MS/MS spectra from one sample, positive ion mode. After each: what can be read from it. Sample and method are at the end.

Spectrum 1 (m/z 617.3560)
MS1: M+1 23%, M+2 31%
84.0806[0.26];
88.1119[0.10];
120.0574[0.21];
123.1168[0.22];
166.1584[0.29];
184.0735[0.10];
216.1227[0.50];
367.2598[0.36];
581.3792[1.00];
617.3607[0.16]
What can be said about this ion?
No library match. No confident formula. Precursor loses HCl to 581.3792. Small ions: 166.1584 C11H20N+, 123.1168 C9H15+, 88.1119 C5H14N+, 84.0806 C5H10N+. Commonly read as 84.0806 (lysine or pipecolate immonium), though other structures fit. RT = 205 s Energy setting: 30.

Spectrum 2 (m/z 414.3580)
85.0283[0.34] C4H5O2+;
88.1120[0.31] C5H14N+;
109.1020[0.17];
119.0853[1.00] C9H11+;
137.0966[0.17] C9H13O+;
162.0061[0.18];
184.0737[0.22];
213.2008[0.19];
414.3579[0.48] C24H48NO4+ precursor
Annotation?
Tentative composition C24H48NO4+. Estimated probability 0.59. The spectrum may be mixed. RT = 206 s Energy setting: 30.

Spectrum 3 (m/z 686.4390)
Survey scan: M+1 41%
83.9259[0.01];
86.0967[0.02];
128.9544[0.01];
152.1960[0.01];
184.0732[1.00] C5H15NO4P+;
219.8113[0.02];
368.9431[0.01];
414.2327[0.01];
505.0097[0.01];
686.4301[0.03] C36H65NO9P+ precursor
Best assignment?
Probably PS 30:2, C36H66NO10P, as [M+H-H2O]+. Estimated probability 0.75. RT = 206 s Energy setting: 30.

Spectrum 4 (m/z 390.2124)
58.8962[0.36];
74.0964[0.47];
88.1120[1.00];
97.0646[0.43] C6H9O+;
149.0230[0.50] C8H5O3+;
169.0861[0.59] C9H13O3+
Best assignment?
Tentative composition C18H32NO8+. Estimated probability 0.82. The spectrum may be mixed. RT = 207 s Energy setting: 30.

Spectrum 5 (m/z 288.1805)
52.0204[0.13];
88.0756[0.54] C4H10NO+;
97.0650[0.21] C6H9O+ loss of C8H17NO4;
106.0860[1.00] C4H12NO2+ loss of C10H14O3;
121.8563[0.15];
227.1998[0.19]
What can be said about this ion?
Composition C14H26NO5+; not identified further. A better scan would help confirm this. Estimated probability 0.92. The spectrum may be mixed. RT = 204 s Energy setting: 30.

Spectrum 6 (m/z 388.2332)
74.0964[0.23] C4H12N+;
86.9424[0.19];
88.1121[1.00] C5H14N+;
219.0359[0.23]
What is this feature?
Tentative composition C19H34NO7+. A better scan would help confirm this. Estimated probability 0.82. The spectrum may be mixed. RT = 203 s Energy setting: 30.

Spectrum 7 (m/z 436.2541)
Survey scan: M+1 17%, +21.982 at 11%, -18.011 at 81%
97.0651[0.98] C6H9O+;
99.0439[0.94] C5H7O2+;
109.1009[1.00] C8H13+;
113.0600[0.97] C6H9O2+;
119.8956[0.81]
What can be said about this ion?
Tentative composition C20H38NO9+. This spectrum alone may not be enough to confirm it. Estimated probability 0.66. RT = 205 s Energy setting: 30.

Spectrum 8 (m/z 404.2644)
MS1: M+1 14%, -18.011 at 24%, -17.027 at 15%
88.1119[1.00] C5H14N+;
97.0641[0.53] C6H9O+;
160.0514[0.35] C10H8O2+•;
233.8887[0.32];
288.8545[0.32];
366.2119[0.36];
380.8052[0.34]
What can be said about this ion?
Tentative composition C20H38NO7+. A better scan would help confirm this. Estimated probability 0.89. RT = 208 s Energy setting: 30.

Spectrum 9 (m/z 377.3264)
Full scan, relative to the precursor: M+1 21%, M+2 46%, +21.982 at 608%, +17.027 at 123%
57.0698[0.83] C4H9+;
59.0605[1.00];
71.0856[0.81] C5H11+;
85.1013[0.85] C6H13+;
89.0597[0.90];
99.0442[0.62] C5H7O2+;
109.1013[0.54] C8H13+;
113.0598[0.51] C6H9O2+;
123.0803[0.57] C8H11O+;
133.0865[0.74]
What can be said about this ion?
Likely formula C21H44O5 ([M+H]+, ion C21H45O5+). A better scan would help confirm this. Estimated probability 0.73. RT = 207 s Energy setting: 30.
Structure candidates for C21H44O5 [M+H]+, most likely first: 0.35 2-[2-[2-(2-tridecoxyethoxy)ethoxy]ethoxy]ethanol, CCCCCCCCCCCCCOCCOCCOCCOCCO; 0.65 other

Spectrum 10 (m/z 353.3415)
65.9195[0.21];
69.0699[0.54] C5H9+;
83.0854[0.28] C6H11+;
95.0848[0.37] C7H11+;
97.1012[0.32] C7H13+;
109.1010[0.63] C8H13+;
111.1167[0.44] C8H15+;
123.1165[1.00] C9H15+;
151.1479[0.39] C11H19+;
282.8330[0.24]
Best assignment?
Likely formula C23H44O2 ([M+H]+, ion C23H45O2+). Estimated probability 0.83. The spectrum may be mixed. RT = 207 s Energy setting: 30.

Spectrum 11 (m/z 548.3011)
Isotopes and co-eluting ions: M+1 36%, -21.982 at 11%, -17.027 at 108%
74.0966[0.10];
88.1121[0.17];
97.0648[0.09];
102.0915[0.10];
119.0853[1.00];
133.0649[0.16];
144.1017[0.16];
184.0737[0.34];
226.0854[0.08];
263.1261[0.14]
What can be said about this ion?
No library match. No confident formula. Small ions: 144.1017 C7H14NO2+, 119.0853 C9H11+, 102.0915 C5H12NO+, 97.0648 C6H9O+, 88.1121 C5H14N+, 74.0966 C4H12N+. RT = 203 s Energy setting: 30.

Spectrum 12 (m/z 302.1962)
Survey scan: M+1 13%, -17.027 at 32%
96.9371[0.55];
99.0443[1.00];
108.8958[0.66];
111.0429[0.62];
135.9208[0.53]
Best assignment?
Composition C15H28NO5+; not identified further. Much of the strong signal is not assigned to this ion. RT = 204 s Energy setting: 30.

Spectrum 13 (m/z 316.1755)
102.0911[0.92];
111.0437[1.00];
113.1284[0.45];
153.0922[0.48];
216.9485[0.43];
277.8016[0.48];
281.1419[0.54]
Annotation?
Composition C15H26NO6+; not identified further. A better scan would help confirm this. The spectrum may be mixed. RT = 204 s Energy setting: 30.

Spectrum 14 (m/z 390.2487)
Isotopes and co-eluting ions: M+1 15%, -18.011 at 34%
88.1121[1.00] C5H14N+;
99.0438[0.58] C5H7O2+;
149.0229[1.00] C8H5O3+;
246.1214[0.35]
What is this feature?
Tentative composition C19H36NO7+. A better scan would help confirm this. Estimated probability 0.90. RT = 208 s Energy setting: 30.

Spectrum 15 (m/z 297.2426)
109.1007[0.60] C8H13+ loss of C10H20O3;
121.1012[0.66] C9H13+ loss of C9H20O3;
167.1070[0.81] C10H15O2+ loss of C8H18O;
279.2335[1.00]
Which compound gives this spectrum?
Composition C18H33O3+; not identified further. Class: Fatty Acyls. May be an in-source fragment. Estimated probability 1.00. The spectrum may be mixed. RT = 207 s Energy setting: 30.

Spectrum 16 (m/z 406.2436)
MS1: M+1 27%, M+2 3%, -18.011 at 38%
51.0156[0.50];
88.1122[1.00] C5H14N+;
95.0855[0.61] C7H11+;
97.0648[0.64] C6H9O+;
118.9433[0.42];
276.1628[0.51]
Which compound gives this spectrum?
Tentative composition C19H36NO8+. A better scan would help confirm this. Estimated probability 0.88. RT = 205 s Energy setting: 30.

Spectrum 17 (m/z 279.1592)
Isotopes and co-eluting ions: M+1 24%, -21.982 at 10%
57.0698[0.04];
80.8807[0.01];
149.0232[1.00] C8H5O3+ loss of C8H18O;
150.0273[0.01];
178.9653[0.01]
Identity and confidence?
Likely formula C16H22O4 ([M+H]+, ion C16H23O4+). Class: Benzene and substituted derivatives. Estimated probability 0.73. RT = 207 s Energy setting: 30.
Structure candidates for C16H22O4 [M+H]+, most likely first: 0.32 Dibutyl phthalate, CCCCOC(=O)c1ccccc1C(=O)OCCCC; 0.07 Diisobutyl phthalate, CC(C)COC(=O)c1ccccc1C(=O)OCC(C)C; 0.03 Octyl hydrogen phthalate, CCCCCCCCOC(=O)c1ccccc1C(=O)O; 0.58 other

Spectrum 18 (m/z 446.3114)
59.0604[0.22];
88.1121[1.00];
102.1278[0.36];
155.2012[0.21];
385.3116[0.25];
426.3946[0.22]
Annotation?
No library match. No confident formula. Small ions: 102.1278 C6H16N+, 88.1121 C5H14N+, 59.0604 C2H7N2+. The spectrum may be mixed. RT = 206 s Energy setting: 30.

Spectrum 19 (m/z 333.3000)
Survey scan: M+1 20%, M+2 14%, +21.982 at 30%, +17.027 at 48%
59.0493[0.54] C3H7O+;
60.9094[0.29];
83.0504[0.28];
89.0594[0.43];
97.0648[1.00] C6H9O+;
101.0599[0.48] C5H9O2+;
109.0648[0.35] C7H9O+;
113.0601[0.76] C6H9O2+;
169.0865[0.30];
188.9891[0.29]
What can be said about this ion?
Tentative composition C19H41O4+. A better scan would help confirm this. Estimated probability 0.72. RT = 206 s Energy setting: 30.
Structure candidates for C19H40O4 [M+H]+, most likely first: 0.29 2-[2-(2-tridecoxyethoxy)ethoxy]ethanol, CCCCCCCCCCCCCOCCOCCOCCO; 0.71 other

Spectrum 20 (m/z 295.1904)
109.1019[1.00] C8H13+ loss of C9H14O4;
123.0812[0.97] C8H11O+ loss of C9H16O3;
137.0962[0.78] C9H13O+ loss of C8H14O3;
139.8978[0.74]
Identity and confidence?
Tentative composition C17H27O4+. Estimated probability 0.57. The spectrum may be mixed. RT = 207 s Energy setting: 30.
Structure candidates, most likely first: 0.08 CC(=O)C=CCCC1CCC(=O)C1(C)C(=O)OC(C)(C)C as [M+H]+; 0.04 Methynolide, CCC1OC(=O)C(C)C(O)C(C)CC(C)C(=O)C=CC1(C)O as [M+H-H2O]+; 0.88 other

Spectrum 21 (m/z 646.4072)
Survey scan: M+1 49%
86.0588[0.02];
86.0964[0.03];
184.0733[1.00] C5H15NO4P+;
185.0775[0.02];
471.4879[0.02];
646.4051[0.06] C33H61NO9P+ precursor
Annotation?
Tentative composition C33H61NO9P+. RT = 204 s Energy setting: 30.

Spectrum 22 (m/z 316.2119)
97.0767[0.43];
102.0912[0.94] C5H12NO+;
109.0655[0.40] C7H9O+;
111.0442[0.78] C6H7O2+;
136.8941[0.32];
316.2112[1.00] C16H30NO5+ precursor
Which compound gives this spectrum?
Composition C16H30NO5+; not identified further. A better scan would help confirm this. Estimated probability 0.94. The spectrum may be mixed. RT = 205 s Energy setting: 30.

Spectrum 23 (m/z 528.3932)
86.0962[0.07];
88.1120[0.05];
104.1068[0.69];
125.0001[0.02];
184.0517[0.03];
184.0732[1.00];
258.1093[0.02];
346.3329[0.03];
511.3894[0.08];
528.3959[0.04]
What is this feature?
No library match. No confident formula. Small ions: 104.1068 C5H14NO+, 88.1120 C5H14N+, 86.0962 C5H12N+. Commonly read as 104.1068 (choline), though other structures fit. The spectrum may be mixed. RT = 205 s Energy setting: 30.

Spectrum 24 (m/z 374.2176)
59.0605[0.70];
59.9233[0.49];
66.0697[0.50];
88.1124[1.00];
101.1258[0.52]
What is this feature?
Tentative composition C18H32NO7+. A better scan would help confirm this. Much of the strong signal is not assigned to this ion. The spectrum may be mixed. RT = 204 s Energy setting: 30.

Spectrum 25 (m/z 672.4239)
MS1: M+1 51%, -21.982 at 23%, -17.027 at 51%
86.0970[0.02];
89.0598[0.06];
133.0863[0.05];
184.0520[0.03];
184.0733[1.00] C5H15NO4P+;
204.0753[0.02];
672.4253[0.04] C35H63NO9P+ precursor
Identity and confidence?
Likely formula C35H62NO9P ([M+H]+, ion C35H63NO9P+). Class: Glycerophospholipids. Estimated probability 0.85. RT = 207 s Energy setting: 30.

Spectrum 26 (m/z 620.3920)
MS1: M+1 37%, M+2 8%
86.0964[0.02];
88.1122[0.02];
137.9734[0.02];
184.0519[0.03];
184.0733[1.00] C5H15NO4P+;
185.0765[0.20];
186.0776[0.09];
327.2916[0.02]
What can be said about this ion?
Tentative composition C31H59NO9P+. RT = 204 s Energy setting: 30.

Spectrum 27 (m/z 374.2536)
74.0965[0.89] C4H12N+;
88.1119[0.78] C5H14N+;
113.0589[0.92] C6H9O2+;
120.0661[0.64] C4H10NO3+;
169.0851[1.00] C9H13O3+;
202.0459[0.61] C8H10O6+•;
231.1427[0.52]
Which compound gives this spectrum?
Tentative composition C19H36NO6+. A better scan would help confirm this. Estimated probability 0.88. The spectrum may be mixed. RT = 203 s Energy setting: 30.

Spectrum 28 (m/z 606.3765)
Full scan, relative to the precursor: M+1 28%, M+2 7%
70.0267[0.01];
86.0965[0.03];
101.9019[0.01];
125.0000[0.01];
184.0733[1.00] C5H15NO4P+;
185.0777[0.01];
606.3736[0.05] C30H57NO9P+ precursor
What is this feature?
Tentatively the lipid PC 22:2;O (C30H56NO9P, [M+H]+). Estimated probability 0.56. RT = 205 s Energy setting: 30.

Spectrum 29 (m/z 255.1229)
62.0211[0.54];
109.1013[0.63] C8H13+ loss of C5H6O5;
123.0808[1.00] C8H11O+ loss of C5H8O4;
167.1066[0.72] C10H15O2+ loss of C3H4O3;
195.1382[0.57]
What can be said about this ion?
Tentative composition C13H19O5+. A better scan would help confirm this. Estimated probability 0.83. The spectrum may be mixed. RT = 208 s Energy setting: 30.

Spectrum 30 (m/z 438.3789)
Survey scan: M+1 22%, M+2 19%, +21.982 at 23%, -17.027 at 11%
57.0699[0.23] C4H9+;
71.0855[0.49] C5H11+;
85.1009[0.22] C6H13+;
89.0596[0.93];
133.0857[1.00];
177.1124[0.20];
239.1494[0.69] C10H23O6+ loss of C13H29N;
253.2198[0.19];
339.2549[0.14];
379.2816[0.68]
What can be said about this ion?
Tentatively 2-[2-[2-[2-(2-tridecoxyethoxy)ethoxy]ethoxy]ethoxy]ethanol, CCCCCCCCCCCCCOCCOCCOCCOCCOCCO or a related isomer (C23H48O6, [M+NH4]+). Class: Organooxygen compounds. Estimated probability 0.60. RT = 203 s Energy setting: 30.
Structure candidates for C23H48O6 [M+NH4]+, most likely first: 0.60 2-[2-[2-[2-(2-tridecoxyethoxy)ethoxy]ethoxy]ethoxy]ethanol, CCCCCCCCCCCCCOCCOCCOCCOCCOCCO; 0.40 other

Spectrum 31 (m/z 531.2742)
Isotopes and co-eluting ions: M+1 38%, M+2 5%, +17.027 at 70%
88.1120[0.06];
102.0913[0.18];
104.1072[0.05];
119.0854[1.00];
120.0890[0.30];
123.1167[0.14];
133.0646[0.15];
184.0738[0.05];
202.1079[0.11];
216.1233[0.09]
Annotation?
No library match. No confident formula. Small ions: 123.1167 C9H15+, 119.0854 C9H11+, 104.1072 C5H14NO+, 102.0913 C5H12NO+, 88.1120 C5H14N+. RT = 206 s Energy setting: 30.

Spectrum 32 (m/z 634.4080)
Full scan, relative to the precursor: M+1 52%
86.0964[0.02];
88.1114[0.01];
104.1069[0.01];
125.0004[0.01];
184.0732[1.00] C5H15NO4P+;
185.0771[0.01];
475.3435[0.01];
634.4054[0.04] C32H61NO9P+ precursor
Which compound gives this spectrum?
Tentatively the lipid PC 24:2;O (C32H60NO9P, [M+H]+). Estimated probability 0.85. RT = 208 s Energy setting: 30.

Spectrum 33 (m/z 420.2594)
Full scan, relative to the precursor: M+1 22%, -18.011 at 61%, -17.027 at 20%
59.0603[0.49];
88.1118[1.00] C5H14N+;
97.0649[0.84] C6H9O+;
109.1025[0.47];
113.0591[0.69] C6H9O2+;
115.0741[0.52];
123.0797[0.42] C8H11O+;
183.9764[0.45];
327.3058[0.49]
Which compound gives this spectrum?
Tentative composition C20H38NO8+. A better scan would help confirm this. Estimated probability 0.75. RT = 208 s Energy setting: 30.

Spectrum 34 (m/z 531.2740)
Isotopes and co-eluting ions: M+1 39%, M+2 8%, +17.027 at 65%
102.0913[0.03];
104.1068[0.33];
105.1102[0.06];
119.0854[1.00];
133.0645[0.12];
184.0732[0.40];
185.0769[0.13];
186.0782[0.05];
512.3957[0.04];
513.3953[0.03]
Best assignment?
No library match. Ranked ion formulas (unconfirmed): C25H43N2O8S+ 0.16. Small ions: 119.0854 C9H11+, 104.1068 C5H14NO+. Commonly read as 104.1068 (choline), though other structures fit. RT = 204 s Energy setting: 30.

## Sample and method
Organism or sample type: Caenorhabditis elegans
Mass spectrometer: Thermo Orbitrap ID-X Tribrid
Study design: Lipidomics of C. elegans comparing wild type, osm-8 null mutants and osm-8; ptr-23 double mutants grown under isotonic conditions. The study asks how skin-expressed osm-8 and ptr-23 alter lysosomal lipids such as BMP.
Medium: NGM plates with OP50, 51 mM NaCl
Material: whole worms (day 1 adults)
Method: positive mode lipidomics, C18
Genotype: osm-8(dr170) mutant
Time: day 1 adult
Project: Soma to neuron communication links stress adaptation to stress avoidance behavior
